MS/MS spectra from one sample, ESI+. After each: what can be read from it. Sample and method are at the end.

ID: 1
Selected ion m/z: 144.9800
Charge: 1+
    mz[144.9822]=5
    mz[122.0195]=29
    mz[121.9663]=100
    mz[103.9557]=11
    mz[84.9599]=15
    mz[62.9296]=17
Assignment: Likely inorganic or metal-containing ion. RT 5.5 min.

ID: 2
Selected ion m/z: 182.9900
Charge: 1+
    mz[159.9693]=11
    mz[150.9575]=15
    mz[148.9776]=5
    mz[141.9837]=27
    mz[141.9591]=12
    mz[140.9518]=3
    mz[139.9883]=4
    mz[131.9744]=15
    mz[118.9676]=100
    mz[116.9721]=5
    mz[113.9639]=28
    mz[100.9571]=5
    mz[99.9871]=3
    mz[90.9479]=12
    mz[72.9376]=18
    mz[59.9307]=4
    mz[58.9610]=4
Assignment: Likely inorganic or metal-containing ion. RT 5.5 min.

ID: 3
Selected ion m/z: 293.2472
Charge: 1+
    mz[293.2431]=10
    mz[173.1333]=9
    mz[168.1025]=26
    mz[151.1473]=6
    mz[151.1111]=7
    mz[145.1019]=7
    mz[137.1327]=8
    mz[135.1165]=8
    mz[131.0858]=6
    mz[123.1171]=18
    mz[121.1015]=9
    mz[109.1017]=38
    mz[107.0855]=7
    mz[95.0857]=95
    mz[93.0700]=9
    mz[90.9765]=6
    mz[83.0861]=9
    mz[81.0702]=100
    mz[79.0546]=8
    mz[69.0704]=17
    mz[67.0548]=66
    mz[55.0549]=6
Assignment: A weak lead: FA 18:3 methyl ester, C19H32O2, [M+H]+. RT 5.5 min.
Peak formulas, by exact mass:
  151.1111 C10H15O+
  145.1019 C11H13+
  137.1327 C10H17+
  135.1165 C10H15+
  131.0858 C10H11+
  123.1171 C9H15+
  121.1015 C9H13+
  109.1017 C8H13+
  107.0855 C8H11+
  95.0857 C7H11+
  93.0700 C7H9+
  83.0861 C6H11+
  81.0702 C6H9+
  79.0546 C6H7+
  69.0704 C5H9+
  67.0548 C5H7+
  55.0549 C4H7+

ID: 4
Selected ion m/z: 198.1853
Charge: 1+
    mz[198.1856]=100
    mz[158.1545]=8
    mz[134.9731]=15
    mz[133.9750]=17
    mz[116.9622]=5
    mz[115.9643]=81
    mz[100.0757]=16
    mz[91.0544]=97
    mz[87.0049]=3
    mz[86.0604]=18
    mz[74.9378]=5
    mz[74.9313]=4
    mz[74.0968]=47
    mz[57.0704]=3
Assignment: Tentative composition C12H24NO+. RT 5.5 min.
Peak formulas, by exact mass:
  198.1856 precursor
  158.1545 C9H20NO+ (C3H4 lost)
  100.0757 C5H10NO+ (C7H14 lost)
  91.0544 C7H7+
  86.0604 C4H8NO+
  74.0968 C4H12N+

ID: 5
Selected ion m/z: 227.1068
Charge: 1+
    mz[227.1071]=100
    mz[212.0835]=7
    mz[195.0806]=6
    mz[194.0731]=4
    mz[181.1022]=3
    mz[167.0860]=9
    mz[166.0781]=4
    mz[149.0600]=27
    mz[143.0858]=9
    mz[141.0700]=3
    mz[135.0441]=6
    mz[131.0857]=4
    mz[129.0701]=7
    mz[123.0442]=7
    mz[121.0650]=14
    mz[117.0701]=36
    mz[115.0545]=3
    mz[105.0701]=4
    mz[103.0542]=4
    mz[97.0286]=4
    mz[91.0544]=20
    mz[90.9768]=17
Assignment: Tentatively Pinosylvin methyl ether, COc1cc(O)cc(C=Cc2ccccc2)c1 (C15H14O2, [M+H]+). RT 5.5 min.
Peak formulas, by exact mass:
  227.1071 precursor
  212.0835 C14H12O2+•
  195.0806 C14H11O+ (CH4O lost)
  194.0731 C14H10O+•
  181.1022 C14H13+ (CH2O2 lost)
  167.0860 C13H11+ (C2H4O2 lost)
  166.0781 C13H10+•
  149.0600 C9H9O2+ (C6H6 lost)
  143.0858 C11H11+ (C4H4O2 lost)
  141.0700 C11H9+ (C4H6O2 lost)
  135.0441 C8H7O2+ (C7H8 lost)
  131.0857 C10H11+ (C5H4O2 lost)
  129.0701 C10H9+ (C5H6O2 lost)
  123.0442 C7H7O2+
  121.0650 C8H9O+
  117.0701 C9H9+
  115.0545 C9H7+
  105.0701 C8H9+
  103.0542 C8H7+
  97.0286 C5H5O2+
  91.0544 C7H7+
Candidates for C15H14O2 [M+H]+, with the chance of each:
  Pinosylvin methyl ether, COc1cc(O)cc(C=Cc2ccccc2)c1 0.65
  C=C1C(OC)=CC(=O)C1C=Cc1ccccc1 0.04
  5-methoxy-2-[(E)-2-phenylethenyl]phenol, COc1ccc(C=Cc2ccccc2)c(O)c1 0.03
  something else 0.28

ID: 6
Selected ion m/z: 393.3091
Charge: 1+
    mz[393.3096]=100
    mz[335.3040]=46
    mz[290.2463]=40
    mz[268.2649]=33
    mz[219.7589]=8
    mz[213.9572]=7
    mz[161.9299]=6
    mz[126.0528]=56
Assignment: [M+Na]+ of C21H42N2O3; probably Myristamidopropyl betaine, CCCCCCCCCCCCCC(=O)NCCC[N+](C)(C)CC(=O)[O-] or a near isomer. RT 5.5 min.
Peak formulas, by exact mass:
  393.3096 precursor
  335.3040 C19H40N2NaO+ (C2H2O2 lost)
  290.2463 C17H33NNaO+
  268.2649 C17H34NO+
  126.0528 C4H9NNaO2+
Candidates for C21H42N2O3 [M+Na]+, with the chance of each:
  Myristamidopropyl betaine, CCCCCCCCCCCCCC(=O)NCCC[N+](C)(C)CC(=O)[O-] 0.74
  something else 0.26

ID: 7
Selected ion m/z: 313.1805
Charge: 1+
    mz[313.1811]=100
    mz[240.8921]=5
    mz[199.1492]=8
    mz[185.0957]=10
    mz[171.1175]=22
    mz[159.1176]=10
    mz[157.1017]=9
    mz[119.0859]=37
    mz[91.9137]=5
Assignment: Tentative composition C20H25O3+. RT 5.6 min.
Peak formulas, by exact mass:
  313.1811 precursor
  199.1492 C15H19+
  185.0957 C13H13O+
  171.1175 C13H15+
  159.1176 C12H15+
  157.1017 C12H13+
  119.0859 C9H11+

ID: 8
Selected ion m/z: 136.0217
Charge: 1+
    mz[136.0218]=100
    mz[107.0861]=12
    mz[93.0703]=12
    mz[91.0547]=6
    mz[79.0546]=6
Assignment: Tentative composition C7H6NS+. This scan alone may not settle the call. RT 5.6 min.

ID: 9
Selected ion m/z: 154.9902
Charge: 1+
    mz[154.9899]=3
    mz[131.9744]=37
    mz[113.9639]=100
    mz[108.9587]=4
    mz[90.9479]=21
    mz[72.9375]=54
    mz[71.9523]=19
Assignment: Likely inorganic or metal-containing ion. RT 5.7 min.

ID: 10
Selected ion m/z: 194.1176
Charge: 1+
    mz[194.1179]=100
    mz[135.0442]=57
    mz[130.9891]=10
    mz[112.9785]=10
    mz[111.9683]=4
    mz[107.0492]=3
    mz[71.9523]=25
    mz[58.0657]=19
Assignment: Ion C11H16NO2+, likely [M]+ of C11H16NO2; structure open. RT 5.7 min.
Peak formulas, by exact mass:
  194.1179 precursor
  135.0442 C8H7O2+ (C3H9N lost)
  107.0492 C7H7O+ (C4H9NO lost)
  58.0657 C3H8N+
Candidates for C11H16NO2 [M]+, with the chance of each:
  (4-carboxyphenyl)methyl-trimethylazanium, C[N+](C)(C)Cc1ccc(C(=O)O)cc1 0.48
  (3-carboxyphenyl)methyl-trimethylazanium, C[N+](C)(C)Cc1cccc(C(=O)O)c1 0.03
  something else 0.49

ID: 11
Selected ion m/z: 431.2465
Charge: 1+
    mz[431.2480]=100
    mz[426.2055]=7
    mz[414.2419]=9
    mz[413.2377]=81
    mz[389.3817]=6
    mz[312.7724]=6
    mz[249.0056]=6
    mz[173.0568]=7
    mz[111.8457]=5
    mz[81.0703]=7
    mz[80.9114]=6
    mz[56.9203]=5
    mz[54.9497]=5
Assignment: Mass differences fit H2O to 413.2377. Low-mass fragments fit 81.0703 C6H9+. Ranked ion formulas (unconfirmed): C22H39O6S+, score 0.16. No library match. RT 5.7 min.

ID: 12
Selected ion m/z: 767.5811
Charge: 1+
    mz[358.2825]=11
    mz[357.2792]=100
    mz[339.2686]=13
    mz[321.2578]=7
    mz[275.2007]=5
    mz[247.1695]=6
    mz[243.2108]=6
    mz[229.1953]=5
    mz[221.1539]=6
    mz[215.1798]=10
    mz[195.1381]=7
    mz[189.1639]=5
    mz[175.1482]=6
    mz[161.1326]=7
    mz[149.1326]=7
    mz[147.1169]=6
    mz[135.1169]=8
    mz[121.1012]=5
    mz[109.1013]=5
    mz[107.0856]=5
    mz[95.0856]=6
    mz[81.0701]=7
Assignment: Tentatively CC(CCC(=O)OC1CCC2(C)C(CCC3C2CC(O)C2(C)C(C(C)CCC(=O)O)CCC32)C1)C1CCC2C3CCC4CC(O)CCC4(C)C3CC(O)C12C or a related isomer (C48H78O7, [M+H]+). RT 5.8 min.
Peak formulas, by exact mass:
  357.2792 C24H37O2+
  339.2686 C24H35O+
  321.2578 C24H33+
  275.2007 C18H27O2+
  247.1695 C16H23O2+
  243.2108 C18H27+
  229.1953 C17H25+
  221.1539 C14H21O2+
  215.1798 C16H23+
  195.1381 C12H19O2+
  189.1639 C14H21+
  175.1482 C13H19+
  161.1326 C12H17+
  149.1326 C11H17+
  147.1169 C11H15+
  135.1169 C10H15+
  121.1012 C9H13+
  109.1013 C8H13+
  107.0856 C8H11+
  95.0856 C7H11+
  81.0701 C6H9+

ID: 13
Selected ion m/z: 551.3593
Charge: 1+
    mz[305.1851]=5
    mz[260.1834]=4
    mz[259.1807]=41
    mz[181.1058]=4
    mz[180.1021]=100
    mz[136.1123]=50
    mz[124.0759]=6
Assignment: Low-mass fragments fit 136.1123 C9H14N+, 124.0759 C7H10NO+. Ranked ion formulas (unconfirmed): C32H47N4O4+, score 0.21. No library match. RT 5.8 min.

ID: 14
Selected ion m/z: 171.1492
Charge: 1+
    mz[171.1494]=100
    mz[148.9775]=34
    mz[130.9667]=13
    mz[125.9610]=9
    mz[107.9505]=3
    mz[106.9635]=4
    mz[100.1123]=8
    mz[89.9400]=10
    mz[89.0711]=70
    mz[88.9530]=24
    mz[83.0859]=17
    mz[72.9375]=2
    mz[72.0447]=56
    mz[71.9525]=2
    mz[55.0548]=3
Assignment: Ion C9H19N2O+, likely [M+H]+ of C9H18N2O; structure open. RT 5.8 min.
Peak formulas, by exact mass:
  171.1494 precursor
  100.1123 C6H14N+ (C3H5NO lost)
  89.0711 C3H9N2O+ (C6H10 lost)
  83.0859 C6H11+ (C3H8N2O lost)
  72.0447 C3H6NO+ (C6H13N lost)
  55.0548 C4H7+
Candidates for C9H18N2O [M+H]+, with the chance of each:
  3-Cyclohexyl-1,1-dimethylurea, CN(C)C(=O)NC1CCCCC1 0.32
  1-Cyclohexyl-3-ethylurea, CCNC(=O)NC1CCCCC1 0.04
  something else 0.64

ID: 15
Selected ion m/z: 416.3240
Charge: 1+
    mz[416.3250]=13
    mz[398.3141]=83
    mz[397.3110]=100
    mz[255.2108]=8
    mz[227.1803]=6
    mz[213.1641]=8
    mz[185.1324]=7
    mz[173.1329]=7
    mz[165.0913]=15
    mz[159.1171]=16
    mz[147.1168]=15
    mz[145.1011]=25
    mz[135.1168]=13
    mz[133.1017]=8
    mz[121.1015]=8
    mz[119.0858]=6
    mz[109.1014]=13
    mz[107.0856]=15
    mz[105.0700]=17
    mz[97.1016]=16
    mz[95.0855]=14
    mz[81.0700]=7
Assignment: Mass differences fit H2O to 398.3141. Low-mass fragments fit 173.1329 C13H17+, 159.1171 C12H15+, 147.1168 C11H15+, 145.1011 C11H13+, 135.1168 C10H15+, 133.1017 C10H13+, 121.1015 C9H13+, 119.0858 C9H11+, 109.1014 C8H13+, 107.0856 C8H11+, 105.0700 C8H9+, 97.1016 C7H13+, 95.0855 C7H11+, 81.0700 C6H9+. Formula: undetermined. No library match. RT 5.8 min.

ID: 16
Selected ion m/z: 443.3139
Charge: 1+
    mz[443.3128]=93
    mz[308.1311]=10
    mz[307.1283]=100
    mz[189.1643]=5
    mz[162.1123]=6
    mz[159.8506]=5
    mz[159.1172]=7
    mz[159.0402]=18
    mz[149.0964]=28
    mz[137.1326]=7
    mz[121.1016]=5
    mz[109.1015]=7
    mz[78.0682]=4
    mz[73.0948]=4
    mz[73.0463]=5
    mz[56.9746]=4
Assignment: Low-mass fragments fit 159.1172 C12H15+, 149.0964 C10H13O+, 137.1326 C10H17+, 109.1015 C8H13+. Formula: undetermined. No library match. RT 5.8 min.

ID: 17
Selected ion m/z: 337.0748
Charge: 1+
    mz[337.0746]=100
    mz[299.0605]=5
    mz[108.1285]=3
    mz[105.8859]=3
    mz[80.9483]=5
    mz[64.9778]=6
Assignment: Likely siloxane background ion. This scan alone may not settle the call. RT 5.9 min.

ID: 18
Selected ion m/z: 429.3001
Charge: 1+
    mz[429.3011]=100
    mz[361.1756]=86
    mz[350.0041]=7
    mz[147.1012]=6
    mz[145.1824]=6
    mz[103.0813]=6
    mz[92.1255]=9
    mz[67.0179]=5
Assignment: The ion is C27H41O4+. This scan alone may not settle the call. RT 5.9 min.

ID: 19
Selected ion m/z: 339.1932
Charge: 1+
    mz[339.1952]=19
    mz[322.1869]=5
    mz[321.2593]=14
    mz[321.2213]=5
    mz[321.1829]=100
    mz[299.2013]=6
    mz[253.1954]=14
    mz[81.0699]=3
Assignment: Ion C20H28NaO3+, likely [M+Na]+ of C20H28O3; structure open. RT 5.9 min.
Peak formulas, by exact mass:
  339.1952 precursor
  321.1829 C20H26NaO2+ (H2O lost)
  299.2013 C20H27O2+ (HNaO lost)
  253.1954 C19H25+ (CH3NaO3 lost)
Candidates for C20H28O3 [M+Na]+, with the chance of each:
  CC(C)(O)c1ccc2c(c1)CCC1C(C)(C(=O)O)CCCC21C 0.46
  CC(C)c1ccc2c(c1)C(O)CC1C(C)(C(=O)O)CCCC21C 0.10
  something else 0.44

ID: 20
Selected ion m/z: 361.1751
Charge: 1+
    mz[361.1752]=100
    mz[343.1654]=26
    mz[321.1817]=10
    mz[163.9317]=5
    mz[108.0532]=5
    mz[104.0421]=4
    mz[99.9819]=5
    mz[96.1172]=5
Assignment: Mass differences fit H2O to 343.1654. Ranked ion formulas (unconfirmed): C19H25N2O5+, score 0.68. If right, neutral C19H24N2O5, [M+H]+. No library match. RT 5.9 min.

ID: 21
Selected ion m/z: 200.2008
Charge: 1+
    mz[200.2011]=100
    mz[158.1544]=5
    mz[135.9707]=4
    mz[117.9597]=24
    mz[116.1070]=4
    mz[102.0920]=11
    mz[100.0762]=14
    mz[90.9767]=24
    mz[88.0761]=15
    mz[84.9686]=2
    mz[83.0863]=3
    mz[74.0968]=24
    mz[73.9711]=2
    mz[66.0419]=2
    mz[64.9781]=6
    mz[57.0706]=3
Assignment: Ion C12H26NO+, likely [M+H]+ of C12H25NO; structure open. RT 6.0 min.
Peak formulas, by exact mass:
  200.2011 precursor
  158.1544 C9H20NO+ (C3H6 lost)
  116.1070 C6H14NO+ (C6H12 lost)
  102.0920 C5H12NO+ (C7H14 lost)
  100.0762 C5H10NO+
  88.0761 C4H10NO+
  83.0863 C6H11+
  74.0968 C4H12N+
  57.0706 C4H9+
Candidates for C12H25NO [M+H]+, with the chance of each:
  N,N-diethyloctanamide, CCCCCCCC(=O)N(CC)CC 0.34
  N-methyl-N-propyloctanamide, CCCCCCCC(=O)N(C)CCC 0.08
  Dodecanamide, CCCCCCCCCCCC(N)=O 0.03
  something else 0.55

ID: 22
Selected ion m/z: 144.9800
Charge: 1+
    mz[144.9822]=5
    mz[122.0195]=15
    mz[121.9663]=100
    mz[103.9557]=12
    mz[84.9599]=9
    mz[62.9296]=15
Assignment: Likely inorganic or metal-containing ion. RT 6.0 min.

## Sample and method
Organism or sample type: Rattus norvegicus
MS platform: Q Exactive
Preparation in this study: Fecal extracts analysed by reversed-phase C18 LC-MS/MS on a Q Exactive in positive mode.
Setting: normal light-dark cycle
Material: feces
Treatment: prebiotic diet
Dataset: ONR Primary - Rat - fecal
Repository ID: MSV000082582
